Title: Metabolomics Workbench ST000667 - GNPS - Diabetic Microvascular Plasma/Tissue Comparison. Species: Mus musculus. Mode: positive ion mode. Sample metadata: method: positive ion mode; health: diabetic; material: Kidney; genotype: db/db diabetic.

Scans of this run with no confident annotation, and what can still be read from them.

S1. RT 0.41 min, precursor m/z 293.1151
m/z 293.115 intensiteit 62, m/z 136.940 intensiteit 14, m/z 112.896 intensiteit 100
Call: Likely inorganic or metal-containing ion.

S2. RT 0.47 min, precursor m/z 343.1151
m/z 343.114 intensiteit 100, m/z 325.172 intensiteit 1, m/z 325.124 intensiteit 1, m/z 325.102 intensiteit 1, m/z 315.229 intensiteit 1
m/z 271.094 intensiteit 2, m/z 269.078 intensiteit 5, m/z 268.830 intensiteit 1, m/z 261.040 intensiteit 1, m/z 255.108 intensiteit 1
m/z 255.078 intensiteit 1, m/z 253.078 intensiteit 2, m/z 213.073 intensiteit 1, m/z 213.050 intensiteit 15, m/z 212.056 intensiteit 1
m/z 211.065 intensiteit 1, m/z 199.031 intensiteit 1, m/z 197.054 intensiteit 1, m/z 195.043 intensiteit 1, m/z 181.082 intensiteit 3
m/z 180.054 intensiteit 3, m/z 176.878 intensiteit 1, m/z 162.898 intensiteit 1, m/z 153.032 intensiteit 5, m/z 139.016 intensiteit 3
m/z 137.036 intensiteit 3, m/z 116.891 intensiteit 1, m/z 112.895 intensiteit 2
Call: Ion formula probably C17H20NaO6+.

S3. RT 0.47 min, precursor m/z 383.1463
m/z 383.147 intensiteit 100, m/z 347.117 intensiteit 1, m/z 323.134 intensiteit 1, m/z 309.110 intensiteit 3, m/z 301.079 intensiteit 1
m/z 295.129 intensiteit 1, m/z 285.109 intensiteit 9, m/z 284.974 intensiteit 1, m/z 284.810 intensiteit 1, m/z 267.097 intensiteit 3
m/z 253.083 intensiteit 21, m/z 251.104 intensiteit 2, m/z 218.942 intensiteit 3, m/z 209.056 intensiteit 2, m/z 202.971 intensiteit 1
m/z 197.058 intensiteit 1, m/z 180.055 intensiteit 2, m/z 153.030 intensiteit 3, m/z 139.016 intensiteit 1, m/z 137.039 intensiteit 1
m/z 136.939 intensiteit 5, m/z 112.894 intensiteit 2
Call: Ion formula probably C20H24NaO6+.
Peak formulas, by exact mass: m/z 383.147 C20H24NaO6+ precursor; m/z 295.129 C17H20NaO3+; m/z 285.109 C15H18NaO4+; m/z 253.083 C14H14NaO3+; m/z 251.104 C15H16NaO2+; m/z 209.056 C12H10NaO2+; m/z 197.058 C11H10NaO2+; m/z 153.030 C9H6NaO+

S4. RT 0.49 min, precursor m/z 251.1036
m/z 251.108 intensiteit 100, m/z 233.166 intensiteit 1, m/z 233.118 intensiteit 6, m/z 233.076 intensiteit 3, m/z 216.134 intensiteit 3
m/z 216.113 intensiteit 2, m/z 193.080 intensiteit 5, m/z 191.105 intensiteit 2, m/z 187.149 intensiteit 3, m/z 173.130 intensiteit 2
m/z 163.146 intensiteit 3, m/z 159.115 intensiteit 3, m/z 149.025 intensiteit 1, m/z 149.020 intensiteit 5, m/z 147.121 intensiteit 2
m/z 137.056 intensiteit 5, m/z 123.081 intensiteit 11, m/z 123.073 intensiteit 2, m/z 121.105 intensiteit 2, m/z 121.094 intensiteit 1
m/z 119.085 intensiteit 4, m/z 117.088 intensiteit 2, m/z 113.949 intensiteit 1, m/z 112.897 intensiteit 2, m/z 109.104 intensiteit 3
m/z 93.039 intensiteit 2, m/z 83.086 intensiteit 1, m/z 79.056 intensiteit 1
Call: Fragments with one fitting formula: 123.081 C8H11O+, 83.086 C6H11+.

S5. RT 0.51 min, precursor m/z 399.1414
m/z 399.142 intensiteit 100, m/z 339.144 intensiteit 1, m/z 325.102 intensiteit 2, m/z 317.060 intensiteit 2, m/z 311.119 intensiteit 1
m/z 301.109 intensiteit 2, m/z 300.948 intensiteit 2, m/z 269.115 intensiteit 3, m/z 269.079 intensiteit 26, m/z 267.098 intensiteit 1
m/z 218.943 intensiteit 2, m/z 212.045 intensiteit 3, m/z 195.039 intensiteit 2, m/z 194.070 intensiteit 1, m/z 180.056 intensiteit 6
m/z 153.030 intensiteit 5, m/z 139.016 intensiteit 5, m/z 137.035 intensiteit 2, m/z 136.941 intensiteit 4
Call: Ion formula probably C20H24NaO7+.
Peak formulas, by exact mass: m/z 399.142 C20H24NaO7+ precursor; m/z 339.144 C17H23O7+; m/z 301.109 C17H17O5+; m/z 269.115 C15H18NaO3+; m/z 267.098 C15H16NaO3+; m/z 212.045 C11H9NaO3+•; m/z 180.056 C13H8O+•; m/z 153.030 C9H6NaO+

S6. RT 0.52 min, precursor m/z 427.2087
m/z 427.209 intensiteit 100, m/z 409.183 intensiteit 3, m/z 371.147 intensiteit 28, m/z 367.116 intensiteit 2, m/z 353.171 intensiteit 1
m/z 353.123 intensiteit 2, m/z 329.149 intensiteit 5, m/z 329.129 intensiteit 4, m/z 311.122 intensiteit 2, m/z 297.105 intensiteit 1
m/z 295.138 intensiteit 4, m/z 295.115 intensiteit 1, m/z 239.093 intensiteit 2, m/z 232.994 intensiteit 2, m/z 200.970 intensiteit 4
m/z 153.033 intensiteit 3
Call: Ion formula probably C23H32NaO6+.
Peak formulas, by exact mass: m/z 427.209 C23H32NaO6+ precursor; m/z 371.147 C19H24NaO6+; m/z 353.171 C20H26NaO4+; m/z 295.115 C13H20NaO6+; m/z 239.093 C12H15O5+

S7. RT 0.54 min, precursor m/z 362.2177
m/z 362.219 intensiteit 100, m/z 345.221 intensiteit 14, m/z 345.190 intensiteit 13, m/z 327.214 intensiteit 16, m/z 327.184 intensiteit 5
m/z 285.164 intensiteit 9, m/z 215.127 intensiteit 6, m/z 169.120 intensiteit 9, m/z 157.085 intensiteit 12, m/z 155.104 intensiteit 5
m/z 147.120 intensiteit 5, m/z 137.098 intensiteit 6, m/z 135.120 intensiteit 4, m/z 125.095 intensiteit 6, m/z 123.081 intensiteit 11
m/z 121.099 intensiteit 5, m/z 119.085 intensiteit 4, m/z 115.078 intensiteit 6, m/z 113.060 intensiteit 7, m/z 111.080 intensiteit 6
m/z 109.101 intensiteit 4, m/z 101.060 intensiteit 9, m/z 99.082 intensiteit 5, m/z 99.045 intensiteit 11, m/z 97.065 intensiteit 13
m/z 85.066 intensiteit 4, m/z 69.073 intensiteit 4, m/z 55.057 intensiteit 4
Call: Fragments with one fitting formula: 113.060 C6H9O2+, 109.101 C8H13+, 99.045 C5H7O2+.

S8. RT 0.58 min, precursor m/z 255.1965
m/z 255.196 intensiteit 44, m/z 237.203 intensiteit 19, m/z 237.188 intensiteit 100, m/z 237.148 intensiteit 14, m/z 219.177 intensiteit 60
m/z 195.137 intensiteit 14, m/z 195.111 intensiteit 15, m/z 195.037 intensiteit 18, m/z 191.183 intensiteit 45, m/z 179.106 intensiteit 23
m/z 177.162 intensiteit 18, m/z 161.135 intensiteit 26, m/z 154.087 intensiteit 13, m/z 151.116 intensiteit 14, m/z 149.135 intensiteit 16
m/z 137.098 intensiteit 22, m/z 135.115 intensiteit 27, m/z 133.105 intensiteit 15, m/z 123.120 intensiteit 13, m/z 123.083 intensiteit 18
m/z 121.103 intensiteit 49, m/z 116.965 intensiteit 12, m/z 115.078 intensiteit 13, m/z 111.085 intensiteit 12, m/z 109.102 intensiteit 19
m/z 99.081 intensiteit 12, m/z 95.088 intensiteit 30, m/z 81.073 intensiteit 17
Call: Neutral losses: H2O to 237.188, 2 H2O to 219.177. Fragments with one fitting formula: 109.102 C8H13+, 99.081 C6H11O+.

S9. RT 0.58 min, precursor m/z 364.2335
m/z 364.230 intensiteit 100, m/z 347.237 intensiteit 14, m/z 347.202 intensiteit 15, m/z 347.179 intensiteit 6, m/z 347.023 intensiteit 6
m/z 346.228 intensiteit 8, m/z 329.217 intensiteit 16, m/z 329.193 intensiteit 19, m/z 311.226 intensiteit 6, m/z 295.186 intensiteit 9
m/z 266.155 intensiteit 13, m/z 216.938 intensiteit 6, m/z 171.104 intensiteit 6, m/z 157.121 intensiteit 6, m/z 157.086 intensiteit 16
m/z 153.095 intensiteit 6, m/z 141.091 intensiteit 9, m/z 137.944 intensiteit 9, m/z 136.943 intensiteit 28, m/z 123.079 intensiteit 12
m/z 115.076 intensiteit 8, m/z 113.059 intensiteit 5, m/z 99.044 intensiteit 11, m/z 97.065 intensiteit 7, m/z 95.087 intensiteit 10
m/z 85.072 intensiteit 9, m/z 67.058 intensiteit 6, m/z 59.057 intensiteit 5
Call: Fragments with one fitting formula: 97.065 C6H9O+, 95.087 C7H11+.

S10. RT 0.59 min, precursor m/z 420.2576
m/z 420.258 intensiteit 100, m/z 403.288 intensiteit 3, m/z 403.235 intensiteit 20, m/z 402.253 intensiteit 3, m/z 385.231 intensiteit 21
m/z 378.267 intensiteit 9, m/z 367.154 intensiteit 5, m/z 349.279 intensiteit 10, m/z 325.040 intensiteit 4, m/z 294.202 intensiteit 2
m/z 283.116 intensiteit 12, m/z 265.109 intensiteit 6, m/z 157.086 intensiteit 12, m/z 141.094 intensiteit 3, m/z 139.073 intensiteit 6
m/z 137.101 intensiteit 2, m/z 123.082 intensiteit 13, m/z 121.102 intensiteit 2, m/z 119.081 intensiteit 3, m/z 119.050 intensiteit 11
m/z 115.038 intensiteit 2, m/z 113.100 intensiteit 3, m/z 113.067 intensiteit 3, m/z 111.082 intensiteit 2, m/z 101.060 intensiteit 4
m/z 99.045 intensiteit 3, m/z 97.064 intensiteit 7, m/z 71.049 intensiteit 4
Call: Ion formula probably C20H38NO8+. The call may need more than this one scan.

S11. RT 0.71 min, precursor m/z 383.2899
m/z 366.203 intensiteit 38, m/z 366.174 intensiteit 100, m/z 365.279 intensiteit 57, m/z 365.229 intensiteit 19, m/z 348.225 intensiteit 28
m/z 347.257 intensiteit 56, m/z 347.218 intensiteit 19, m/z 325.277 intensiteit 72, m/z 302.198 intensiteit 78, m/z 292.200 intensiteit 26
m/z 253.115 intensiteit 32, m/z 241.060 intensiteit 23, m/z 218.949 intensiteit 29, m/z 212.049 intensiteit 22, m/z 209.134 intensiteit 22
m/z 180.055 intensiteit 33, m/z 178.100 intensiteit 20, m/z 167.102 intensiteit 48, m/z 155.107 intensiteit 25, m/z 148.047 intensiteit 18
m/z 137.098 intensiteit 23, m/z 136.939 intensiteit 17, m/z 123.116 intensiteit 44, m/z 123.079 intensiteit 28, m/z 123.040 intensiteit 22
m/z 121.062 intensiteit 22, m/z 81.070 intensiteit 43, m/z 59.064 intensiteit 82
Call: Neutral losses: H2O to 365.279. Fragments with one fitting formula: 123.116 C9H15+, 81.070 C6H9+.

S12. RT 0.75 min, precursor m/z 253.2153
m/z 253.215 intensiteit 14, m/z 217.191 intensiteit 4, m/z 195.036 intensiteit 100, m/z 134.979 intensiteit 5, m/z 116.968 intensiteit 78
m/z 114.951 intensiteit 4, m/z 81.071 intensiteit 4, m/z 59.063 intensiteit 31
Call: Ion formula probably C16H29O2+. The call may need more than this one scan. Much of the strong signal is not assigned to this ion.

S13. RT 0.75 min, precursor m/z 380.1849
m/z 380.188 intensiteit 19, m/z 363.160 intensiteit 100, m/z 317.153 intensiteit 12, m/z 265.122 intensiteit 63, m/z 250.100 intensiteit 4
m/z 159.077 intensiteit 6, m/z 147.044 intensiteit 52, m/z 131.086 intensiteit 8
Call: Ranked ion formulas (unconfirmed): C15H30N3O6S+, score 0.34. Neutral losses: NH3 to 363.160. Fragments with one fitting formula: 131.086 C10H11+.

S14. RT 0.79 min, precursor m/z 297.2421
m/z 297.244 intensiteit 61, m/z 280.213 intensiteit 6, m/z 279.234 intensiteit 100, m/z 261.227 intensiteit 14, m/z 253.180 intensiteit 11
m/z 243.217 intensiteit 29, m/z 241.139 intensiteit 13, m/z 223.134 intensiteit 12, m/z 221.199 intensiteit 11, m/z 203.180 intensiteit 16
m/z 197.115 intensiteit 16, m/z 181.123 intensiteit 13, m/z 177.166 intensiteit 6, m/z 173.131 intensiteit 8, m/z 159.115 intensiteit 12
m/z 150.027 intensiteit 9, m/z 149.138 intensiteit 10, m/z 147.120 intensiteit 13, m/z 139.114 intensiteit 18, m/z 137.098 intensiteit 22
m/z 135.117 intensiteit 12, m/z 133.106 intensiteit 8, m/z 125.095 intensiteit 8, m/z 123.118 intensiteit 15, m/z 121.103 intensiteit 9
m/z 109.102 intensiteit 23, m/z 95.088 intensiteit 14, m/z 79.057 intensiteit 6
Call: The ion is C18H33O3+. This scan alone may not settle the call.

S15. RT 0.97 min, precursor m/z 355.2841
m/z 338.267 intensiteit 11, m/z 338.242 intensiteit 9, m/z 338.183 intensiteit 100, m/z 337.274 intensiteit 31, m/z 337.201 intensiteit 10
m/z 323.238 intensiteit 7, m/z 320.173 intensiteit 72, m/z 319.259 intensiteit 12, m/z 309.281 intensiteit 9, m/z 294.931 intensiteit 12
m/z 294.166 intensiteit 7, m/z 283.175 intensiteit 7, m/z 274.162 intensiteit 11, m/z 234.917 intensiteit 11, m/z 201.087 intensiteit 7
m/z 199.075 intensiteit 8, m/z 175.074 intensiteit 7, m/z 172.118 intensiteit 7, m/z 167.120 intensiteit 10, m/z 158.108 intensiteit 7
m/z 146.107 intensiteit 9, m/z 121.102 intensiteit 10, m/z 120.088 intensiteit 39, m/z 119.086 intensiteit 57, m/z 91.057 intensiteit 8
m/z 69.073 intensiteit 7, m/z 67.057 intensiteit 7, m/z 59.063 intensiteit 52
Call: Ion formula probably C21H39O4+.

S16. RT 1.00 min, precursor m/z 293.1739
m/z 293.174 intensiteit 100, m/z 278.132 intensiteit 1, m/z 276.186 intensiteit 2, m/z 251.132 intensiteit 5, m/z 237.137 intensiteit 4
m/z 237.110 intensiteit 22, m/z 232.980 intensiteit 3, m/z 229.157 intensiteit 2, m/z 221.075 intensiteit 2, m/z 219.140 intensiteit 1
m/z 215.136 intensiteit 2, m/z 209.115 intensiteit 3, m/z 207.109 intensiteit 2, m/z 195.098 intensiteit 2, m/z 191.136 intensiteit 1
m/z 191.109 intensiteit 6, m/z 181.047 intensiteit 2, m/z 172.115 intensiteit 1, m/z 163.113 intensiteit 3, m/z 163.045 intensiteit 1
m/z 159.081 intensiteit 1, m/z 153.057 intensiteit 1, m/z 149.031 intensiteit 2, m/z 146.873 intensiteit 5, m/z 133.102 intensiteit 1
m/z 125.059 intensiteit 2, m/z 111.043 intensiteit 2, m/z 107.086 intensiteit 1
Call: C17H25O4+; most likely C17H24O4 as [M+H]+. No structure assigned.

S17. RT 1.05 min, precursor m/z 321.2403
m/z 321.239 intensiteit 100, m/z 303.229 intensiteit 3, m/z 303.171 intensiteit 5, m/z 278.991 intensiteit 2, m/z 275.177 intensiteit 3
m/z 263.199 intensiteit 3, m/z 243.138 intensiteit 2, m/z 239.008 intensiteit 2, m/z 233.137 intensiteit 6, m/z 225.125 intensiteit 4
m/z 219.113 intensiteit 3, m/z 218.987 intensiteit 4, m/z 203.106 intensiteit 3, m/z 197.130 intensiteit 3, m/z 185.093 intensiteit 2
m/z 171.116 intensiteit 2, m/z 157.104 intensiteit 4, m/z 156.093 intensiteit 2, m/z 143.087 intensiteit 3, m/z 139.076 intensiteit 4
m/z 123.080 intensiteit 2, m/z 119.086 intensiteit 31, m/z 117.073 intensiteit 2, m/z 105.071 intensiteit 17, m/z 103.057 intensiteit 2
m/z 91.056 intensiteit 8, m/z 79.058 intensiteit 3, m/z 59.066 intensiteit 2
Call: Ion formula probably C18H34NaO3+. This ion alone may not settle the call.

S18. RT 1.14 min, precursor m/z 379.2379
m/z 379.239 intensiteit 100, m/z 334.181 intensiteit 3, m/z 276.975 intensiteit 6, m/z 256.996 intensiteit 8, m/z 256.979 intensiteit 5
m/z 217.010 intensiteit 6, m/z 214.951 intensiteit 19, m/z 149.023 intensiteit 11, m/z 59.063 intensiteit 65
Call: The ion is C24H31N2O2+. This ion alone may not settle the call.

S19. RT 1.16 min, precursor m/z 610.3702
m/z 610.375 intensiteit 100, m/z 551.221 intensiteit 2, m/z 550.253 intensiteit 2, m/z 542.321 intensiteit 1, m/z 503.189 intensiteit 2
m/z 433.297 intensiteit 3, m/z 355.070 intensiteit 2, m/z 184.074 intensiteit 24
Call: Likely the lipid PC 21:1;O2 (C29H56NO10P, [M+H]+).
Peak formulas, by exact mass: m/z 610.375 C29H57NO10P+ precursor; m/z 433.297 C26H41O5+; m/z 184.074 C5H15NO4P+
